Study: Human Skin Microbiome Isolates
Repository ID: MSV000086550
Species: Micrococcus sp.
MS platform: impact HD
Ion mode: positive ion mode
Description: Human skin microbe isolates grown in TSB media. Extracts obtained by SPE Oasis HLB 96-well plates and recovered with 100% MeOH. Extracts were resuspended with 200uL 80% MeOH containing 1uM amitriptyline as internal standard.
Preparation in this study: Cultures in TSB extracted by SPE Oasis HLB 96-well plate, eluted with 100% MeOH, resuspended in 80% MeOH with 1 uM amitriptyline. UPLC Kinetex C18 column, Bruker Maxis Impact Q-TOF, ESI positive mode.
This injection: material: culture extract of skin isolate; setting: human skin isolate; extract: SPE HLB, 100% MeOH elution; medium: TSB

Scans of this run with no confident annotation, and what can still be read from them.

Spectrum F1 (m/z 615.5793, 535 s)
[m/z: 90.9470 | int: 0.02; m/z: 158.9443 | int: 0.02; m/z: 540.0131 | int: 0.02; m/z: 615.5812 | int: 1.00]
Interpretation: Reads as inorganic or metal-containing ion. Confidence 0.80.

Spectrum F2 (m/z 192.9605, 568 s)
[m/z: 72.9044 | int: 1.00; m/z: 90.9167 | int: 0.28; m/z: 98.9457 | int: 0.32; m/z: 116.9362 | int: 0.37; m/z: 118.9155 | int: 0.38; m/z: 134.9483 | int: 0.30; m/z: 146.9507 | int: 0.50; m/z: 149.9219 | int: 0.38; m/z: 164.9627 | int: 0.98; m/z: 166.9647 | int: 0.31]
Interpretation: Reads as inorganic or metal-containing ion. Confidence 0.80.

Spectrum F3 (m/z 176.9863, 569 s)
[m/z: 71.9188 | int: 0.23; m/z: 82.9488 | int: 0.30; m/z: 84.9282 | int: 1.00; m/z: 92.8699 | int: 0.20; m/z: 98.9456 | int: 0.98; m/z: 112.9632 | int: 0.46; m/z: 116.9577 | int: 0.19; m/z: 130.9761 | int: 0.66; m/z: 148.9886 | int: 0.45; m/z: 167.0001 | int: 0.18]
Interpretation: Reads as inorganic or metal-containing ion. Confidence 0.80.

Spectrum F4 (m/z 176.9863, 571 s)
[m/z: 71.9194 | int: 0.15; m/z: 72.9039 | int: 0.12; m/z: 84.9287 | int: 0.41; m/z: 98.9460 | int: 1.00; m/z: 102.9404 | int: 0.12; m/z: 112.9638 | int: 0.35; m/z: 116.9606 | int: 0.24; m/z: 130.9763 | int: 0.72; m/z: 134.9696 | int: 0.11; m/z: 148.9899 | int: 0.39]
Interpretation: Reads as inorganic or metal-containing ion. Confidence 0.80.

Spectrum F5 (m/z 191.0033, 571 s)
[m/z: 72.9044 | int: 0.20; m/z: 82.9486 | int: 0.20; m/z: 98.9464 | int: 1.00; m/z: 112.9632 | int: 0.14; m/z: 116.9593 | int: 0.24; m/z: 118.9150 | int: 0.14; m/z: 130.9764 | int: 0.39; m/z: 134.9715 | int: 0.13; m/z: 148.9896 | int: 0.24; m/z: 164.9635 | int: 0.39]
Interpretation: Reads as inorganic or metal-containing ion. Confidence 0.80.

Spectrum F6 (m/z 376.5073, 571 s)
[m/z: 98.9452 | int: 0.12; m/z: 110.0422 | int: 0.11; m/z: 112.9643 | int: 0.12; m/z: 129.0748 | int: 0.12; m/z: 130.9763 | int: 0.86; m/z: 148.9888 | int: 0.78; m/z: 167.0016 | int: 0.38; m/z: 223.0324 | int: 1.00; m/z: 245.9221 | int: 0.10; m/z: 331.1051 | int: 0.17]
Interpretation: Reads as inorganic or metal-containing ion. This scan alone may not settle the call. Confidence 0.78.

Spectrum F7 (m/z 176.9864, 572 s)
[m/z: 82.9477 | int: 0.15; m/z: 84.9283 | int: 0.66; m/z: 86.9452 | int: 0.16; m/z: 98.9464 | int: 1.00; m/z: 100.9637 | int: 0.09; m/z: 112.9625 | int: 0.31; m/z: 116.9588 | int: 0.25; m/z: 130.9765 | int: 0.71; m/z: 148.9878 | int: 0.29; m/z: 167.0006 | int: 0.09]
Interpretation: Reads as inorganic or metal-containing ion. Confidence 0.80.

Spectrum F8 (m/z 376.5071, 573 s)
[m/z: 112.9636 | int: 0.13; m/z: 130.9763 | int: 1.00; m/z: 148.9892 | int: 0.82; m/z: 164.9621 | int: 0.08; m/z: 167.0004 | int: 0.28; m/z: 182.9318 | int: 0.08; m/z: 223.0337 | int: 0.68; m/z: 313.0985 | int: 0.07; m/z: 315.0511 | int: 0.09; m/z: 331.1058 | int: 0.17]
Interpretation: Reads as inorganic or metal-containing ion. This scan alone may not settle the call. Confidence 0.78.
